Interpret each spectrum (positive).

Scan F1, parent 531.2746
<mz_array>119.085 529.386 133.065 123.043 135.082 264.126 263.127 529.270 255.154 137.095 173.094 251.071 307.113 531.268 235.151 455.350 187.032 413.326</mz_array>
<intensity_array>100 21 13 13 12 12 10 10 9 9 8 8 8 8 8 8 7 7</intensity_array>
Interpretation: Ion formula probably C29H35F4N4O+. A better scan would help confirm this. Elutes at 582 s.
Peaks: 531.268 precursor; 264.126 C17H16N2O+•; 137.095 C9H13O+; 133.065 C9H9O+; 123.043 C5H5N3O+•; 119.085 C9H11+

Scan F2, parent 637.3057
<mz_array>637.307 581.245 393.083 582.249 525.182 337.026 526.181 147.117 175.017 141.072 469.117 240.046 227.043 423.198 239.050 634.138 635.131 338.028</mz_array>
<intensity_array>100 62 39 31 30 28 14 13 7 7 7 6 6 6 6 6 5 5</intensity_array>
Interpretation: Ion formula probably C33H51O8P2+. Elutes at 593 s.
Structure candidates for C33H50O8P2 [M+H]+, most likely first: 0.47 CC(C)(C)c1ccc(OP2(=O)OCC3(CO2)COP(=O)(Oc2ccc(C(C)(C)C)cc2C(C)(C)C)OC3)c(C(C)(C)C)c1; 0.53 something else
Peaks: 637.307 precursor; 581.245 C29H43O8P2+ loss of C4H8; 525.182 C25H35O8P2+; 469.117 C21H27O8P2+; 337.026 C18H10O5P+; 147.117 C11H15+

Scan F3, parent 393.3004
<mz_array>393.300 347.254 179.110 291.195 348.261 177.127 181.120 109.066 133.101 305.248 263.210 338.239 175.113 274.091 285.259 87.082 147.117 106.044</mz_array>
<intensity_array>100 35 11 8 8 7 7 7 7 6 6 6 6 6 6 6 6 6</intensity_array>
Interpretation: Ion formula probably C24H41O4+. Elutes at 576 s.

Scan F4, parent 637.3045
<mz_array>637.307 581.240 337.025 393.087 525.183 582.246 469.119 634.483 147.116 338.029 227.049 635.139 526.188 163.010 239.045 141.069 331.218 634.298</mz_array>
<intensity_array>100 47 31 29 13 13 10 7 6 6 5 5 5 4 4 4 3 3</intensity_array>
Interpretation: Ion formula probably C33H51O8P2+. Elutes at 594 s.
Structure candidates for C33H50O8P2 [M+H]+, most likely first: 0.47 CC(C)(C)c1ccc(OP2(=O)OCC3(CO2)COP(=O)(Oc2ccc(C(C)(C)C)cc2C(C)(C)C)OC3)c(C(C)(C)C)c1; 0.53 something else
Peaks: 637.307 precursor; 581.240 C29H43O8P2+ loss of C4H8; 469.119 C21H27O8P2+; 393.087 C15H23O8P2+; 239.045 C4H17O7P2+; 147.116 C11H15+

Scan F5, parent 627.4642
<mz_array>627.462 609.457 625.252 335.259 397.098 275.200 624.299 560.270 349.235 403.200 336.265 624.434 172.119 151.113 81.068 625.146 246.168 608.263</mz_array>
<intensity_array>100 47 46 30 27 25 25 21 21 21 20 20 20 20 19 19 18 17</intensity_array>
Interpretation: Ion formula probably C39H63O6+. A better scan would help confirm this. Much of the strong signal is not assigned to this ion. Elutes at 577 s.

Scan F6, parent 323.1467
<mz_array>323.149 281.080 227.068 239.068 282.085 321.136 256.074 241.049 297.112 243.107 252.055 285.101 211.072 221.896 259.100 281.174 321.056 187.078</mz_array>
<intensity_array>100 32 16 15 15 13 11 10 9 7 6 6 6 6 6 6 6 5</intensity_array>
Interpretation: Unassigned. Elutes at 578 s.

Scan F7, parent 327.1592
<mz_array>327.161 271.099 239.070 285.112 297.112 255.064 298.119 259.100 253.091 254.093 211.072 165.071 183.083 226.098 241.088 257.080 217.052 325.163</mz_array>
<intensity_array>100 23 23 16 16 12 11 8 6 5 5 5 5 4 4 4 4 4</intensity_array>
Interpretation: Composition C20H23O4+; not identified further. A better scan would help confirm this. Elutes at 598 s.

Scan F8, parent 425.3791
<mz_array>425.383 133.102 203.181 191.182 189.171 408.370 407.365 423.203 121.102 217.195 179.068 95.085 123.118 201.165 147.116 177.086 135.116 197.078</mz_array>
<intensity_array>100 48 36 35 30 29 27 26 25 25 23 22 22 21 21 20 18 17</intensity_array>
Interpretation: Low-mass fragments fit 147.116 C11H15+, 135.116 C10H15+, 133.102 C10H13+, 95.085 C7H11+. Elutes at 599 s.

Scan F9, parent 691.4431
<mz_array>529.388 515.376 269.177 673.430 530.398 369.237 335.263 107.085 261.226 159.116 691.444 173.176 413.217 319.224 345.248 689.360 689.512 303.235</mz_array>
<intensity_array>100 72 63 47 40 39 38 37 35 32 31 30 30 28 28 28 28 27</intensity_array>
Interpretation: Ion formula probably C39H63O10+. A better scan would help confirm this. Much of the strong signal is not assigned to this ion. Elutes at 580 s.

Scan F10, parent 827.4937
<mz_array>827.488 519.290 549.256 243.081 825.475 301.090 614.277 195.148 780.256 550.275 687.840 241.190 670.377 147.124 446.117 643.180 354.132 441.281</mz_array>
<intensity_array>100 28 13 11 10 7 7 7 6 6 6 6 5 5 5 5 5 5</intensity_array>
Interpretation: Low-mass fragments fit 147.124 C5H15N4O+. Elutes at 594 s.

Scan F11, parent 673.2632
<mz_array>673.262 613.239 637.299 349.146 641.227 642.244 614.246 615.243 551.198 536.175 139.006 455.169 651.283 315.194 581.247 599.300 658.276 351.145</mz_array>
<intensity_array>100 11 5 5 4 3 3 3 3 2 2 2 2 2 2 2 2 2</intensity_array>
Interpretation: Ion formula probably C36H42NaO11+. A better scan would help confirm this. Elutes at 593 s.

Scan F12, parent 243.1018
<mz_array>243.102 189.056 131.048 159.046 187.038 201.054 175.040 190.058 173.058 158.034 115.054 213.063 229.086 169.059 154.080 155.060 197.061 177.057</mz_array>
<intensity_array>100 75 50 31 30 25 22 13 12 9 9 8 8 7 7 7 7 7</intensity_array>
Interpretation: Composition C15H15O3+; not identified further. A better scan would help confirm this. Elutes at 584 s.

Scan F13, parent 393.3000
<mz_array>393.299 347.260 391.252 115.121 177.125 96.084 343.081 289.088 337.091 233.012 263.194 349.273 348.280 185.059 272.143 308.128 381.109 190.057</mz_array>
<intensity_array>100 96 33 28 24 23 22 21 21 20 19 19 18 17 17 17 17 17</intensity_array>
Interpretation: Ion formula probably C24H41O4+. A better scan would help confirm this. Much of the strong signal is not assigned to this ion. Elutes at 582 s.

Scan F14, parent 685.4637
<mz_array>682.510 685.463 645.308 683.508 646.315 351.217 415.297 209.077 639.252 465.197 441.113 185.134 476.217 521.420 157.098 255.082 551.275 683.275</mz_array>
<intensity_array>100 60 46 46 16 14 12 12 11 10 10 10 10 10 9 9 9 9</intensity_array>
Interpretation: Not annotated. Elutes at 575 s.

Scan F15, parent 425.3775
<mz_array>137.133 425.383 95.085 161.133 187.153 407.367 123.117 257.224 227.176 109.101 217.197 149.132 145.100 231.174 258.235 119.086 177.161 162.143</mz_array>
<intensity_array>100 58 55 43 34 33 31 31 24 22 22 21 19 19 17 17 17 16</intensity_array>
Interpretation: Neutral losses: H2O to 407.367. Low-mass fragments fit 149.132 C11H17+, 145.100 C11H13+, 137.133 C10H17+, 123.117 C9H15+, 109.101 C8H13+, 95.085 C7H11+. Elutes at 607 s.

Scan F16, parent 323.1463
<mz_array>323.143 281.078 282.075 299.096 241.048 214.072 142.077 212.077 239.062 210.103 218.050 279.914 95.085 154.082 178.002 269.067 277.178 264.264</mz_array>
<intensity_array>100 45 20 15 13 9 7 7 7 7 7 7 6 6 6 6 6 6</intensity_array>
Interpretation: Low-mass fragments fit 95.085 C7H11+. Elutes at 577 s.

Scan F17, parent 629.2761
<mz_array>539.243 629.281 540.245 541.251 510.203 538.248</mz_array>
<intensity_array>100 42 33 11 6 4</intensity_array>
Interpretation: C36H38N4NaO5+; most likely C36H38N4O5 as [M+Na]+. No structure assigned. Elutes at 609 s.

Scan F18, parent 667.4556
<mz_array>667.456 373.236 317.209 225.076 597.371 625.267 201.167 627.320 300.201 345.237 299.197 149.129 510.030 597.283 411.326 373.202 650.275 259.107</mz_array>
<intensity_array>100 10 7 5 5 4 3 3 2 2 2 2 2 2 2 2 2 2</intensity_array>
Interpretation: Ion formula probably C39H64NaO7+. Elutes at 603 s.

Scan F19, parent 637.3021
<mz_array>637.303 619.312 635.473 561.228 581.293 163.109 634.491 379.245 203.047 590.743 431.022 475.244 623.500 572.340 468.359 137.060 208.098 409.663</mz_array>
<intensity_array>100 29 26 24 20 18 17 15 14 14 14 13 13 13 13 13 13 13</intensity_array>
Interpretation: Ion formula probably C37H41N4O6+. A better scan would help confirm this. Elutes at 601 s.

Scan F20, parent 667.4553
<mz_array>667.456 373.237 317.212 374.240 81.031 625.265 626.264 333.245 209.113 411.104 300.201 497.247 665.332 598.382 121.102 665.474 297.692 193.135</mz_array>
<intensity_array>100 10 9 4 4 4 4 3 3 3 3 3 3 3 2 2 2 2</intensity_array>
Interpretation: Composition C39H64NaO7+; not identified further. A better scan would help confirm this. Elutes at 604 s.

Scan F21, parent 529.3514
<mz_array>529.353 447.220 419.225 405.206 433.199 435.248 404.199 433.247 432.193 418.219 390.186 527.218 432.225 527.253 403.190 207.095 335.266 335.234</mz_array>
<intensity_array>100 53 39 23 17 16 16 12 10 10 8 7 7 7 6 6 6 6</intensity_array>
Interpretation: Ion formula probably C30H50NaO6+. A better scan would help confirm this. Much of the strong signal is not assigned to this ion. Elutes at 604 s.

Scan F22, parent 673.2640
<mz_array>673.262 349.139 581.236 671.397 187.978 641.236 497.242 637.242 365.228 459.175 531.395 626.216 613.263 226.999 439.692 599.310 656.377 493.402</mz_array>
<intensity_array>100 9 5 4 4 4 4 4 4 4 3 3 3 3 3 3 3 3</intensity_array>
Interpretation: Ion formula probably C36H42NaO11+. A better scan would help confirm this. Elutes at 592 s.

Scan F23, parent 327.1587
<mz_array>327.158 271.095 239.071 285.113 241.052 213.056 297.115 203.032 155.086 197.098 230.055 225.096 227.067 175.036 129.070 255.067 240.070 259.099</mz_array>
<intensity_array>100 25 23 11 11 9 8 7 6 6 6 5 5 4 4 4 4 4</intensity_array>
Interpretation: C20H23O4+; most likely C20H22O4 as [M+H]+. No structure assigned. Elutes at 596 s.

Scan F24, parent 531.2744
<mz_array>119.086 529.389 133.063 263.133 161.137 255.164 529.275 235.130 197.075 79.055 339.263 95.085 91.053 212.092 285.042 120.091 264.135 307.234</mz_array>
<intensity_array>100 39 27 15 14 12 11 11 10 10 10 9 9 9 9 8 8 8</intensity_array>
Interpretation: Ion formula probably C29H35F4N4O+. A better scan would help confirm this. Elutes at 580 s.
Peaks: 197.075 C14H10F+; 133.063 C7H7N3+•; 119.086 C9H11+; 95.085 C7H11+; 91.053 C7H7+; 79.055 C3H8FO+

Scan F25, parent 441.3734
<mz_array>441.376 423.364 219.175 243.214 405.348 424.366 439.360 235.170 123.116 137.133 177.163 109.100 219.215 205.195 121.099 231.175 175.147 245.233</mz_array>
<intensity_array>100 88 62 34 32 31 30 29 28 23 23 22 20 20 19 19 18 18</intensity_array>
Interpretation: Neutral losses: H2O to 423.364. Low-mass fragments fit 123.116 C9H15+. Elutes at 583 s.

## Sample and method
Species: Citrus sinensis
Mass spectrometer: maXis 4G
Preparation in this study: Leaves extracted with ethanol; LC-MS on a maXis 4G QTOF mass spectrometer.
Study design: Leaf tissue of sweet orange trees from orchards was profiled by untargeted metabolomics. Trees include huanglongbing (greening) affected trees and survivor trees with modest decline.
Run details: extract: ethanol; material: leaf; method: maXis 4G LC-MS
Data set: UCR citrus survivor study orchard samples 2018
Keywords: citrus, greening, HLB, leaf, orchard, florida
